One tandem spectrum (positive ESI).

{"title": 1, "charge": "1+", "parent_mz": 507.2722, "productMz": [359.184,461.219,507.272], "i": [3,1,100], "annotation": ["C19H28NaO5+","","precursor"]}
Result: Composition C29H40NaO6+; not identified further. This scan alone may not settle the call. Confidence 0.93. Eluted at 130 s. Energy setting: 30.
Chance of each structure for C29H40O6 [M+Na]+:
CCCc1ccc(C2OC(C(O)CO)C3OC(c4ccc(CCC)cc4)OC(CCC)C3O2)cc1: 23%
not listed: 77%

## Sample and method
Sample origin: Arabidopsis thaliana
Acquired on: Thermo Q Exactive HF hybrid Orbitrap
This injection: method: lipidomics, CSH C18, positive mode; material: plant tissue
Title: Arabidopsis Nit1 knockout metabolomics
